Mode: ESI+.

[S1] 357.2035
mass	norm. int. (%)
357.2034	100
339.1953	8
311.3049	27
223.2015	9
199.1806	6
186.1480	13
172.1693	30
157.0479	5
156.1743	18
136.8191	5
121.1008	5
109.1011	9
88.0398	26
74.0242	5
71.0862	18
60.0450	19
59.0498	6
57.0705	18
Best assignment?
Low-mass fragments fit 109.1011 C8H13+, 88.0398 C3H6NO2+, 74.0242 C2H4NO2+. RT 8.8 min.

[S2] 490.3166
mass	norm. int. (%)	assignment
479.9525	6
219.0863	20	C9H15O6+
219.0605	10
203.0056	6
93.0866	5
74.0971	100	C4H12N+
57.0706	9	C4H9+
50.9181	5
Which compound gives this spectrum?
Best ion formula, uncertain: C28H44NO6+. RT 8.1 min.
Structure candidates for C28H43NO6 [M+H]+, most likely first: C=C1CCC2C(C)(COC(C)=O)C(OC(C)=O)CCC2(C)C1CC(NCCCC)C1=CCOC1=O, p=0.14 | not listed, p=0.86

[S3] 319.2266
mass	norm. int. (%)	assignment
319.2265	31	C20H31O3+ precursor
301.2164	38	C20H29O2+ (loss of H2O)
273.2210	100	C19H29O+ (loss of CH2O2)
255.2103	97	C19H27+ (loss of CH2O2 + H2O)
245.2271	13	C18H29+ (loss of C2H2O3)
217.1787	17
217.1578	12
213.1635	10	C16H21+ (loss of C4H10O3)
199.1484	25	C15H19+ (loss of C5H12O3)
193.1217	13	C12H17O2+ (loss of C8H14O)
173.1330	13	C13H17+ (loss of C7H14O3)
171.1166	16	C13H15+ (loss of C7H16O3)
163.1118	24	C11H15O+ (loss of C9H16O2)
159.1169	15	C12H15+ (loss of C8H16O3)
151.1118	56	C10H15O+ (loss of C10H16O2)
149.0961	21	C10H13O+ (loss of C10H18O2)
147.1167	34	C11H15+ (loss of C9H16O3)
133.1014	22	C10H13+ (loss of C10H18O3)
123.1170	39	C9H15+ (loss of C11H16O3)
121.1013	14	C9H13+ (loss of C11H18O3)
109.1014	46	C8H13+
107.0857	21	C8H11+
105.0699	12	C8H9+
95.0860	19	C7H11+
93.0702	16	C7H9+
81.0704	17	C6H9+
69.0704	24	C5H9+
67.0550	13	C5H7+
What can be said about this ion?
Ion C20H31O3+, likely [M+H]+ of C20H30O3; structure open. Likely class: Prenol lipids. RT 8.3 min.
Structure candidates, most likely first: Isosteviol, CC12CCC3C(CCC4C(C)(C(=O)O)CCCC34C)(CC1=O)C2 as [M+H]+, p=0.12 | Steviol, C=C1CC23CCC4C(C)(C(=O)O)CCCC4(C)C2CCC1(O)C3 as [M+H]+, p=0.09 | C=C1CCC2C(C)(C(=O)O)CCCC2(C)C1CCC(=CCO)CO as [M+H-H2O]+, p=0.07 | CC(C)C1=CC2(O)CCC3C(C)(C)CCCC34C(=O)OC24CC1 as [M+H]+, p=0.05 | not listed, p=0.67

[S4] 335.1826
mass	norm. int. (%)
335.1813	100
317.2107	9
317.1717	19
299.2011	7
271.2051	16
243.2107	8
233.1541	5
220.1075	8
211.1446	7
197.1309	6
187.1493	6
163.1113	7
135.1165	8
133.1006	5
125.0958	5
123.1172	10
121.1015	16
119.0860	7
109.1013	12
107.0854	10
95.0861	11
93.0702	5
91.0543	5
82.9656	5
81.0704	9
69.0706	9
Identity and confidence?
Neutral losses: H2O to 317.1717. Low-mass fragments fit 123.1172 C9H15+, 121.1015 C9H13+, 119.0860 C9H11+, 109.1013 C8H13+, 107.0854 C8H11+, 95.0861 C7H11+, 93.0702 C7H9+, 91.0543 C7H7+, 81.0704 C6H9+. RT 9.3 min.

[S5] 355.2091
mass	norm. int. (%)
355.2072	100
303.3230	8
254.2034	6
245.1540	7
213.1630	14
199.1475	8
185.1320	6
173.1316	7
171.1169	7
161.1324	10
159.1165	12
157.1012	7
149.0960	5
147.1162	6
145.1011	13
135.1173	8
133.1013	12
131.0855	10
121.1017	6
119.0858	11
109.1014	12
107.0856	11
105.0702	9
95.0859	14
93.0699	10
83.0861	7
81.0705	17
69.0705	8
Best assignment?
Low-mass fragments fit 171.1169 C13H15+, 161.1324 C12H17+, 157.1012 C12H13+, 149.0960 C10H13O+, 145.1011 C11H13+, 135.1173 C10H15+, 133.1013 C10H13+, 131.0855 C10H11+, 121.1017 C9H13+, 119.0858 C9H11+, 109.1014 C8H13+, 107.0856 C8H11+, 105.0702 C8H9+, 95.0859 C7H11+, 93.0699 C7H9+, 83.0861 C6H11+. RT 8.2 min.

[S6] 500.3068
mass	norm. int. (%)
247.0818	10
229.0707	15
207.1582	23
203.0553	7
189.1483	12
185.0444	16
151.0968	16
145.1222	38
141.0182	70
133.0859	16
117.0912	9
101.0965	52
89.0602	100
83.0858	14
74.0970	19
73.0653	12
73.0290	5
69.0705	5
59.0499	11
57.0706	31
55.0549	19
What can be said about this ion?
Low-mass fragments fit 151.0968 C6H15O4+, 145.1222 C8H17O2+, 141.0182 C6H5O4+, 133.0859 C6H13O3+, 117.0912 C6H13O2+, 101.0965 C6H13O+, 89.0602 C4H9O2+, 83.0858 C6H11+, 73.0653 C4H9O+. RT 8.3 min.

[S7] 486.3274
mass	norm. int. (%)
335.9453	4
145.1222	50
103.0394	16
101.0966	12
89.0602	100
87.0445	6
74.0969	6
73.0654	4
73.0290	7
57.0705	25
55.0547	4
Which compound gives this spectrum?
Tentative formulas, best first: C22H48NO10+ (score 0.88, explains 75%). Assuming C22H48NO10+: fragments: 145.1222 C8H17O2+, 103.0394 C4H7O3+, 101.0966 C6H13O+, 89.0602 C4H9O2+, 87.0445 C4H7O2+, 73.0654 C4H9O+, 73.0290 C3H5O2+, 57.0705 C4H9+, 55.0547 C4H7+. RT 8.6 min.

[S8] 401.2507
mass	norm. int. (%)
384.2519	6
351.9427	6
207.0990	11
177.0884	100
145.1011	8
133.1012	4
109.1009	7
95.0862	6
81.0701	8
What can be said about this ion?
Low-mass fragments fit 145.1011 C11H13+, 81.0701 C6H9+. Tentative formulas, best first: C19H38NaO7+ (score 0.40, explains 68%). RT 9.2 min.

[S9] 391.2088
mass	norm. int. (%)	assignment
391.2080	16	C20H32NaO6+ precursor
285.1455	4
239.1252	6	C11H20NaO4+ (loss of C9H12O2)
207.0986	4
177.0885	18	C9H14NaO2+
163.0728	100	C8H12NaO2+
91.0545	6	C7H7+
Best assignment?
Best ion formula, uncertain: C20H32NaO6+. This ion alone may not settle the call. RT 8.1 min.

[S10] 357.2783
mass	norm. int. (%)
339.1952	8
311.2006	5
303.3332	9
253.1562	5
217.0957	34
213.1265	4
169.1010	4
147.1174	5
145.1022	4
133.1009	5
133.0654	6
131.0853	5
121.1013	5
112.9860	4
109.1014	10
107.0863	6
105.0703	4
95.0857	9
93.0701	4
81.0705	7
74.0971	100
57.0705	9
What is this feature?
Low-mass fragments fit 131.0853 C10H11+, 121.1013 C9H13+, 109.1014 C8H13+, 95.0857 C7H11+. RT 8.1 min.

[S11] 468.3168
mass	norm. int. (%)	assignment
418.3107	5
303.3389	7
218.7817	5
217.8601	29
183.1366	7
175.0959	7	C8H15O4+
157.1224	10	C9H17O2+
143.1066	81	C8H15O2+
125.0962	100	C8H13O+
117.0914	13	C6H13O2+
117.0548	59	C5H9O3+
107.0856	7	C8H11+
103.0391	11	C4H7O3+
99.0804	5	C6H11O+
97.1014	61	C7H13+
89.0602	8	C4H9O2+
84.9853	5
83.0859	22	C6H11+
81.0704	6	C6H9+
74.0970	46
59.0498	81	C3H7O+
57.0706	6	C4H9+
57.0342	25	C3H5O+
55.0550	18	C4H7+
Best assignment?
Best ion formula, uncertain: C22H46NO9+. RT 8.3 min.

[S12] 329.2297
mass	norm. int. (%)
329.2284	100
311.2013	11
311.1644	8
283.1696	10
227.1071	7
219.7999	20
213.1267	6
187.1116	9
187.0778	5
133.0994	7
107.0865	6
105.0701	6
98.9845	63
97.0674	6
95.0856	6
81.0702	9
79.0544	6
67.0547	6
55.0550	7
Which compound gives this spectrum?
Low-mass fragments fit 105.0701 C8H9+, 95.0856 C7H11+, 81.0702 C6H9+, 79.0544 C6H7+, 67.0547 C5H7+. RT 8.9 min.

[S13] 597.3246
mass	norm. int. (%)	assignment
597.3251	100	C29H50NaO11+ precursor
437.2134	13
409.2209	37	C20H34NaO7+ (loss of C9H16O4)
305.9193	4
227.1266	9	C10H20NaO4+
223.2218	7
211.0939	18	C9H16NaO4+
189.1115	6	C9H17O4+
183.0990	9	C8H16NaO3+
125.0961	16	C8H13O+
115.0754	6	C6H11O2+
107.0856	6	C8H11+
97.1014	11	C7H13+
83.0859	4	C6H11+
74.0972	5
59.0498	6	C3H7O+
55.0548	7	C4H7+
Best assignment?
Best ion formula, uncertain: C29H50NaO11+. RT 9.2 min.

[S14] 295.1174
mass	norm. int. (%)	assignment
277.1779	5
267.1972	7
221.1165	15
193.1214	29
183.0656	10	C9H11O4+ (loss of C6H8O2)
179.1062	11	C11H15O2+ (loss of C4H4O4)
175.1118	12	C12H15O+ (loss of C3H4O5)
173.1313	5
165.0545	17	C9H9O3+ (loss of C6H10O3)
151.0754	5	C9H11O2+ (loss of C6H8O4)
147.1169	8	C11H15+ (loss of C4H4O6)
137.0596	19	C8H9O2+ (loss of C7H10O4)
133.1010	14	C10H13+ (loss of C5H6O6)
133.0649	100	C9H9O+ (loss of C6H10O5)
123.1166	6	C9H15+ (loss of C6H4O6)
123.0439	9	C7H7O2+ (loss of C8H12O4)
119.0856	9	C9H11+ (loss of C6H8O6)
109.1018	7	C8H13+ (loss of C7H6O6)
105.0701	10	C8H9+ (loss of C7H10O6)
101.0235	10	C4H5O3+ (loss of C11H14O3)
97.1013	7	C7H13+ (loss of C8H6O6)
97.0290	7	C5H5O2+ (loss of C10H14O4)
95.0860	8	C7H11+
85.0287	6	C4H5O2+
83.0860	17	C6H11+
81.0703	5	C6H9+
69.0708	7	C5H9+
57.0705	40	C4H9+
What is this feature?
Best ion formula, uncertain: C15H19O6+. RT 9.3 min.

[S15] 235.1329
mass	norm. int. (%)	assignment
235.1333	9	C14H19O3+ precursor
218.2403	25
217.1588	7
217.1216	10
189.1637	17
179.1067	19	C11H15O2+ (loss of C3H4O)
179.0703	23	C10H11O3+ (loss of C4H8)
175.1479	22
175.1120	8	C12H15O+ (loss of C2H4O2)
161.1325	10	C12H17+ (loss of C2H2O3)
161.0955	8	C11H13O+ (loss of C3H6O2)
161.0597	100	C10H9O2+ (loss of C4H10O)
159.1167	9	C12H15+ (loss of C2H4O3)
147.1167	12	C11H15+ (loss of C3H4O3)
135.1175	7	C10H15+ (loss of C4H4O3)
135.0808	7	C9H11O+ (loss of C5H8O2)
133.1013	13	C10H13+ (loss of C4H6O3)
133.0654	7	C9H9O+ (loss of C5H10O2)
121.1016	15	C9H13+ (loss of C5H6O3)
119.0857	12	C9H11+ (loss of C5H8O3)
113.0601	7	C6H9O2+ (loss of C8H10O)
107.0856	12	C8H11+ (loss of C6H8O3)
105.0702	11	C8H9+ (loss of C6H10O3)
95.0857	13	C7H11+ (loss of C7H8O3)
93.0700	8	C7H9+ (loss of C7H10O3)
81.0706	13	C6H9+ (loss of C8H10O3)
69.0706	7	C5H9+ (loss of C9H10O3)
57.0706	81	C4H9+ (loss of C10H10O3)
Annotation?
Ion C14H19O3+, likely [M+H]+ of C14H18O3; structure open. RT 8.2 min.

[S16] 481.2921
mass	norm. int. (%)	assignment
463.2025	8
424.1815	8
362.2215	9
306.1718	14	C18H20N5+ (loss of C8H17NO3)
291.1496	70	C19H19N2O+ (loss of C7H18N4O2)
251.7734	6
235.0992	55	C16H13NO+•
210.0915	11	C14H12NO+
208.0749	10
207.0918	100	C14H11N2+
206.0831	9
190.0649	19	C14H8N+
180.0809	19	C13H10N+
123.1166	7	C9H15+
122.8510	7
74.0968	9	C4H12N+
Best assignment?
Ion C26H37N6O3+, likely [M+NH4]+ of C26H33N5O3; structure open. RT 8.6 min.
Structure candidates for C26H33N5O3 [M+NH4]+, most likely first: CCCCC(=O)N(Cc1ccc(-c2ccccc2-c2nn[nH]n2)cc1)C(C(=O)OCC)C(C)C, p=0.48 | CCCCC(=O)N(Cc1ccc(-c2ccccc2-c2nn[nH]n2)cc1)C(CCC)C(=O)OCC, p=0.03 | not listed, p=0.49

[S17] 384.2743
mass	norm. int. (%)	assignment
303.3376	4
74.0970	100	C4H12N+
57.0706	12	C4H9+
What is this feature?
Best ion formula, uncertain: C21H38NO5+. RT 8.6 min.

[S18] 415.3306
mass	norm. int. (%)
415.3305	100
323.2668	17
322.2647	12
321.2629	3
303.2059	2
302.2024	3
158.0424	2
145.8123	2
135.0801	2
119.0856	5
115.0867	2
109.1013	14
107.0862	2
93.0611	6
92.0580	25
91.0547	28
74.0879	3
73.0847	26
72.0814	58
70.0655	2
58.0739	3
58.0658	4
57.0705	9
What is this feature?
Low-mass fragments fit 119.0856 C9H11+, 109.1013 C8H13+, 91.0547 C7H7+. RT 8.9 min.

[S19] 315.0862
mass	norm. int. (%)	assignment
315.0862	82	C17H15O6+ precursor
300.0627	100	C16H12O6+•
297.1847	5
269.1889	8
227.0702	6	C14H11O3+ (loss of C3H4O3)
213.1268	4
199.0746	3
177.1638	4
171.1177	3
168.0046	5
159.1175	4
153.0188	4
145.1011	4
121.1008	5
109.1014	5
107.0859	5
95.0857	8
93.0701	4
83.0862	3
81.0703	8	C6H9+
69.0705	6	C5H9+
55.0549	5	C4H7+
What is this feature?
[M+H]+ of C17H14O6; probably Pectolinarigenin, COc1ccc(-c2cc(=O)c3c(O)c(OC)c(O)cc3o2)cc1 or a near isomer. RT 8.7 min.
Structure candidates for C17H14O6 [M+H]+, most likely first: Pectolinarigenin, COc1ccc(-c2cc(=O)c3c(O)c(OC)c(O)cc3o2)cc1, p=0.46 | Irisolidone, COc1ccc(-c2coc3cc(O)c(OC)c(O)c3c2=O)cc1, p=0.05 | ladanein, COc1ccc(-c2cc(=O)c3c(O)c(O)c(OC)cc3o2)cc1, p=0.04 | not listed, p=0.45

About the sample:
Source given for the study: environmental samples
Instrument: Q Exactive HF
Preparation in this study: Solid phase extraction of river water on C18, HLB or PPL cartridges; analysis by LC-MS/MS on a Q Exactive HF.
Extract: HLB solid phase extraction
Material: river water dissolved organic matter
Dataset: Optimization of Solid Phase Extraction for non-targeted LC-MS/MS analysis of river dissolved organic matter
